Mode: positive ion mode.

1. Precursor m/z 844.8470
1) 89.0596,65
2) 95.0855,80 <C7H11+>
3) 97.1011,59 <C7H13+>
4) 133.0858,62
5) 285.0164,39
6) 310.1346,43
7) 350.3120,39
8) 420.9918,41
9) 471.6581,38
10) 594.3973,38
11) 763.8055,49 <C55H103+ (CH7NO3 lost)>
12) 788.9141,38
13) 791.8014,79 <C56H103O+ (2 H2O + NH3 lost)>
14) 809.8121,100 <C56H105O2+ (H2O + NH3 lost)>
Call: Tentative composition C56H110NO3+. A better scan would help confirm this. Confidence 0.72. Observed at 13.8 min. Energy setting: 35.

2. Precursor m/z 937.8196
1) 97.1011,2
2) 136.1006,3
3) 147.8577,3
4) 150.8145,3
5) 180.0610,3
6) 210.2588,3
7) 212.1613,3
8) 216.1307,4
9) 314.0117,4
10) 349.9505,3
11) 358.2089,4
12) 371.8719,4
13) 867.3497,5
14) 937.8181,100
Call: Tentative composition C61H109O6+. A better scan would help confirm this. The spectrum may be mixed. Observed at 13.9 min. Energy setting: 35.

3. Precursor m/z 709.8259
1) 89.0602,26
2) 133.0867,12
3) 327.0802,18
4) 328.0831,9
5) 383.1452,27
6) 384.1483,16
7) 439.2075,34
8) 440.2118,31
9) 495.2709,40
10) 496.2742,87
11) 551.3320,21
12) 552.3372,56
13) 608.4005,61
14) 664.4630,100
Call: Small ions: 89.0602 C4H9O2+. Commonly read as 89.0602 (polyethylene glycol unit), though other structures fit. The spectrum may be mixed. Observed at 13.8 min. Energy setting: 35.

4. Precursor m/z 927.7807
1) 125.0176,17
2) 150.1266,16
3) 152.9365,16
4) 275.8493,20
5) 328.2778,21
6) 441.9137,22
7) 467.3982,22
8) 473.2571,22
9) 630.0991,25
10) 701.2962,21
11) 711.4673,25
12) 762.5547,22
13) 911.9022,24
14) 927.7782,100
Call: Composition C57H108KO6+; not identified further. Another ion of the same compound would help confirm this. Some main peaks are unassigned, so the spectrum may be mixed. Observed at 13.8 min. Energy setting: 35.

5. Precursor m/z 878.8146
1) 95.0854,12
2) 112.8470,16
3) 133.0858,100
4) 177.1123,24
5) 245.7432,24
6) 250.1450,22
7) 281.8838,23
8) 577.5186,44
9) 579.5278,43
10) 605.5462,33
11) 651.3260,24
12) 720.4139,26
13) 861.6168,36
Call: Composition C55H108NO6+; not identified further. A better scan would help confirm this. The spectrum may be mixed. Observed at 14.0 min. Energy setting: 35.

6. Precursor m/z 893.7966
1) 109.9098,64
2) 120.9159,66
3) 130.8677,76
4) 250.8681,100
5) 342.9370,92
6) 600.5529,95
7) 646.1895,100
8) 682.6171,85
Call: Tentative composition C59H105O5+. Some main peaks are unassigned, so the spectrum may be mixed. Observed at 14.0 min. Energy setting: 35.

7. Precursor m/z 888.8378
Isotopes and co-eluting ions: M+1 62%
1) 107.9517,8
2) 133.0858,24
3) 144.8535,9
4) 155.0408,9
5) 309.3108,13
6) 323.3552,11
7) 387.3682,12
8) 442.9594,11
9) 571.3118,11
10) 589.5556,100 <C39H73O3+>
11) 591.5717,66 <C39H75O3+>
12) 601.5198,15
13) 623.2940,13
14) 888.8434,18 <C57H110NO5+ (precursor)>
Call: Tentative composition C57H110NO5+. Observed at 13.7 min. Energy setting: 35.

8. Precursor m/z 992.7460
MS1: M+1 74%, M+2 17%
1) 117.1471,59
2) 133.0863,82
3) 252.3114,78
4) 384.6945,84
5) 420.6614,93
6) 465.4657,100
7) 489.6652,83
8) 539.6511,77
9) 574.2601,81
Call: Composition C50H106NO17+; not identified further. A better scan would help confirm this. Some main peaks are unassigned, so the spectrum may be mixed. Observed at 14.0 min. Energy setting: 35.

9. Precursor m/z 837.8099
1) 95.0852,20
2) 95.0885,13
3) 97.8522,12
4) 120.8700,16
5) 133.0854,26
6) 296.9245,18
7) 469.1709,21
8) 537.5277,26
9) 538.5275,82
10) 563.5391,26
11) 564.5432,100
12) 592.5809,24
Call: Tentative composition C53H106NO5+. What was isolated is the M+1 isotope of that ion. Observed at 13.7 min. Energy setting: 35.

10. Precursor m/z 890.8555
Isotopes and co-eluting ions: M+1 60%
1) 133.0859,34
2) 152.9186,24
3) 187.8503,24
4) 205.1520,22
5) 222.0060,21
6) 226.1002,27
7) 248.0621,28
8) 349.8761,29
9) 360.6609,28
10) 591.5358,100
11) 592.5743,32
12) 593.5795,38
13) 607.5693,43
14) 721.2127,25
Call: Composition C57H112NO5+; not identified further. A better scan would help confirm this. Observed at 14.1 min. Energy setting: 35.

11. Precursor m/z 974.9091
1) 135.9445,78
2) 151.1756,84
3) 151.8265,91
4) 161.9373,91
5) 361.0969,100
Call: Tentative composition C62H120NO6+. A better scan would help confirm this. Some main peaks are unassigned, so the spectrum may be mixed. Observed at 13.8 min. Energy setting: 35.

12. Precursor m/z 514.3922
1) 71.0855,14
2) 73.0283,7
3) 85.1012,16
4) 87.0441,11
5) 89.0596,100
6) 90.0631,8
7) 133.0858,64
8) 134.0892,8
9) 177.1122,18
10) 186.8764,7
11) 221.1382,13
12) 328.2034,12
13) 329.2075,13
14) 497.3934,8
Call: Small ions: 89.0596 C4H9O2+, 87.0441 C4H7O2+, 85.1012 C6H13+, 73.0283 C3H5O2+, 71.0855 C5H11+. Commonly read as 89.0596 (polyethylene glycol unit), though other structures fit. The spectrum may be mixed. Observed at 13.9 min. Energy setting: 35.

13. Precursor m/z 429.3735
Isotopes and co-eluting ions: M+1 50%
1) 120.9012,13
2) 163.1126,15 <C11H15O+>
3) 165.0909,100 <C10H13O2+>
4) 218.2191,13
5) 353.3419,13 <C23H45O2+ (C6H4 lost)>
6) 412.4903,13
7) 429.3739,55 <C29H49O2+ (precursor)>
Call: Tentative composition C29H49O2+. Possibly formed in the source. Confidence 0.61. Observed at 13.7 min. Energy setting: 35.

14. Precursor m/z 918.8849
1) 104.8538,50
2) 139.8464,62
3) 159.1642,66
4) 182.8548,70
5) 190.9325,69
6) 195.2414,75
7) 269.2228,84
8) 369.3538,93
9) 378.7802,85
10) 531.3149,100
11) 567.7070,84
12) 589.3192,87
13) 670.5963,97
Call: Tentative composition C59H116NO5+. A better scan would help confirm this. Some main peaks are unassigned, so the spectrum may be mixed. Observed at 14.1 min. Energy setting: 35.

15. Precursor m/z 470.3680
1) 71.0856,21 <C5H11+>
2) 87.0440,27 <C4H7O2+>
3) 89.0596,100 <C4H9O2+>
4) 98.0972,11
5) 133.0858,56
6) 177.1122,17 <C8H17O4+>
7) 196.1271,13
8) 239.1496,10 <C10H23O6+>
9) 357.0858,10
Call: Tentative composition C23H52NO8+. Confidence 0.65. Observed at 13.8 min. Energy setting: 35.
Structure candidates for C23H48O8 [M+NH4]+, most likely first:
- CCCCCCCCCOCCOCCOCCOCCOCCOCCOCCO 0.29
- other 0.71

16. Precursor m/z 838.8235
1) 105.0588,9
2) 116.0569,11
3) 119.8474,11
4) 151.9523,12
5) 228.8043,13
6) 435.0049,16
7) 493.0907,15
8) 505.5322,18 <C35H69O+>
9) 536.2097,14
10) 537.5247,23 <C35H69O3+>
11) 551.5042,23
12) 565.5563,100 <C37H73O3+>
Call: Tentative composition C53H108NO5+. Observed at 14.2 min. Energy setting: 35.

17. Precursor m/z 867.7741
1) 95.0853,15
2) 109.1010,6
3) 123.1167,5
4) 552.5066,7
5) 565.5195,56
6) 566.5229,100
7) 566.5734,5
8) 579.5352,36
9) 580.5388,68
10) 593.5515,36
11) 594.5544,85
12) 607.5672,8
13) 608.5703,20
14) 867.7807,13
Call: Small ions: 109.1010 C8H13+, 95.0853 C7H11+. Observed at 13.6 min. Energy setting: 35.

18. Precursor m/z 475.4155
1) 78.0936,20
2) 101.1043,15
3) 101.1173,15
4) 107.0490,100 <C7H7O+>
5) 149.0595,51 <C9H9O2+>
6) 233.7524,18
7) 300.7560,17
Call: Tentative composition C31H55O3+. A better scan would help confirm this. Confidence 0.77. Observed at 14.0 min. Energy setting: 35.
Structure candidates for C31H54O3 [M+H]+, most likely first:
- octadecyl 3-(3-tert-butyl-4-hydroxyphenyl)propanoate, CCCCCCCCCCCCCCCCCCOC(=O)CCc1ccc(O)c(C(C)(C)C)c1 0.30
- other 0.70

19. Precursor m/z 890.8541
1) 95.0854,11 <C7H11+>
2) 109.1010,12 <C8H13+>
3) 109.1226,9
4) 109.1411,7
5) 123.1166,9 <C9H15+>
6) 123.9896,8
7) 124.8419,9
8) 422.4043,12
9) 577.5219,29
10) 589.5201,84
11) 591.3592,13
12) 591.5356,100 <C38H71O4+>
13) 605.5491,61 <C39H73O4+>
14) 617.5501,28
Call: Tentative composition C57H112NO5+. Observed at 13.6 min. Energy setting: 35.

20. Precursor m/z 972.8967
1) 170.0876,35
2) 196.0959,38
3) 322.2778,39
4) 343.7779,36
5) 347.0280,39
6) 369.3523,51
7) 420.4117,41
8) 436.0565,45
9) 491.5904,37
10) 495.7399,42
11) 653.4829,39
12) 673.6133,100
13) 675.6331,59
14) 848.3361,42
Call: Composition C62H118NO6+; not identified further. Some main peaks are unassigned, so the spectrum may be mixed. Observed at 14.1 min. Energy setting: 35.

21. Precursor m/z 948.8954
1) 95.0854,12 <C7H11+>
2) 114.9009,11
3) 117.0909,18 <C6H13O2+>
4) 124.9475,14
5) 131.9051,15
6) 133.0857,100
7) 177.1119,35
8) 221.1385,21
9) 249.1342,15 <C11H21O6+>
10) 321.9256,22
11) 363.3726,19
12) 425.0395,17
13) 717.0941,18
14) 931.6959,54
Call: Tentative composition C60H118NO6+. Confidence 0.77. The spectrum may be mixed. Observed at 14.0 min. Energy setting: 35.

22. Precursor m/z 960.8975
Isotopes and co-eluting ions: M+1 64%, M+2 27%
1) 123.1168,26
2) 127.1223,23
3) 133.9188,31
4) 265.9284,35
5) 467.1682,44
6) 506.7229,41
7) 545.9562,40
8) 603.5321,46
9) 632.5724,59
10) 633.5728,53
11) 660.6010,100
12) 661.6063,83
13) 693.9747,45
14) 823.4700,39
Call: Composition C61H118NO6+; not identified further. Observed at 13.8 min. Energy setting: 35.

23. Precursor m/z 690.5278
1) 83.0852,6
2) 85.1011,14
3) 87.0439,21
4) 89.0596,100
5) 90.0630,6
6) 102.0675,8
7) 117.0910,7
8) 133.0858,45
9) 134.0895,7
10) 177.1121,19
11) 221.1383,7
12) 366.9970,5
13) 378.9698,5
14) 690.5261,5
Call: Small ions: 117.0910 C6H13O2+, 89.0596 C4H9O2+, 87.0439 C4H7O2+, 85.1011 C6H13+, 83.0852 C6H11+. Commonly read as 89.0596 (polyethylene glycol unit), though other structures fit. The spectrum may be mixed. Observed at 13.8 min. Energy setting: 35.

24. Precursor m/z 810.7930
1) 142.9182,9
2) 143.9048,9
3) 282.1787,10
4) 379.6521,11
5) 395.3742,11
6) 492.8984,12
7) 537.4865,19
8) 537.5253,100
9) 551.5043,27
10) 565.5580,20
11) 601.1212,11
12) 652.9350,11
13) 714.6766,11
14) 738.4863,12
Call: Ion C51H104NO5+, likely [M+NH4]+ of C51H100O5; structure open. Observed at 13.7 min. Energy setting: 35.

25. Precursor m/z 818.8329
1) 89.0596,22
2) 95.0855,57 <C7H11+>
3) 97.1012,50 <C7H13+>
4) 109.1011,25 <C8H13+>
5) 123.9829,22
6) 136.9397,20
7) 187.7784,23
8) 195.8907,21
9) 288.9401,24
10) 513.1437,26
11) 669.7260,28 <C48H93+ (C6H15NO3 lost)>
12) 737.7918,38 <C53H101+ (CH7NO3 lost)>
13) 765.7838,100 <C54H101O+ (2 H2O + NH3 lost)>
14) 783.7950,34 <C54H103O2+ (H2O + NH3 lost)>
Call: Tentatively the lipid Cer 54:0;O3 (C54H109NO4, [M+H-H2O]+). Confidence 0.51. Observed at 13.8 min. Energy setting: 35.

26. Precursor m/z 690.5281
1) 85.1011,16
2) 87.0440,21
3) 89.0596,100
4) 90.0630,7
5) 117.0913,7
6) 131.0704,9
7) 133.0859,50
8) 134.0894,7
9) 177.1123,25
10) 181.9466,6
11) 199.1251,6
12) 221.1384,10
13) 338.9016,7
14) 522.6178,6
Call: Small ions: 131.0704 C6H11O3+, 117.0913 C6H13O2+, 89.0596 C4H9O2+, 87.0440 C4H7O2+, 85.1011 C6H13+. Commonly read as 89.0596 (polyethylene glycol unit), though other structures fit. The spectrum may be mixed. Observed at 14.1 min. Energy setting: 35.

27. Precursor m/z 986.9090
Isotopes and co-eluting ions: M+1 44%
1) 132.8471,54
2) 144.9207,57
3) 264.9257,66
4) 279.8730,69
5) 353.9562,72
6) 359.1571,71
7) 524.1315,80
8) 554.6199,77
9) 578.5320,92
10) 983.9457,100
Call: Tentative composition C63H120NO6+. A better scan would help confirm this. Some main peaks are unassigned, so the spectrum may be mixed. Observed at 13.8 min. Energy setting: 35.

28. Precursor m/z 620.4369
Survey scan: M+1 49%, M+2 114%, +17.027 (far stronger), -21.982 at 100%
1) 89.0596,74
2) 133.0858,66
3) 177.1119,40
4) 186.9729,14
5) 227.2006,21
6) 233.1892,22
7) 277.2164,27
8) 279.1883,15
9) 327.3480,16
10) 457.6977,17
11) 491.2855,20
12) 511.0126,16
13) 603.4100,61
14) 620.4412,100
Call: Precursor loses NH3 to 603.4100. Small ions: 89.0596 C4H9O2+. Commonly read as 89.0596 (polyethylene glycol unit), though other structures fit. Observed at 13.9 min. Energy setting: 35.

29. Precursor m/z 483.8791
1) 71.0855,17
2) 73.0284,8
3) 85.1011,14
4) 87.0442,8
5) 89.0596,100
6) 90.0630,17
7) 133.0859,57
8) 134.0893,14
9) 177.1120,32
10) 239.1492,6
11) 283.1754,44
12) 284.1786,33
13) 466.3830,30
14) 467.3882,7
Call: Small ions: 89.0596 C4H9O2+, 87.0442 C4H7O2+, 85.1011 C6H13+, 73.0284 C3H5O2+, 71.0855 C5H11+. Commonly read as 89.0596 (polyethylene glycol unit), though other structures fit. The spectrum may be mixed. Observed at 13.7 min. Energy setting: 35.

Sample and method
Sample origin: Homo sapiens
Mass spectrometer: Obitrap ID-X Tribrid
Run details: time: 834 days post-mortem; decomposition stage: Skeletonised; method: reversed-phase C18, positive ESI, lipidomics; material: tibial bone; clinical group: deceased body donor
Dataset: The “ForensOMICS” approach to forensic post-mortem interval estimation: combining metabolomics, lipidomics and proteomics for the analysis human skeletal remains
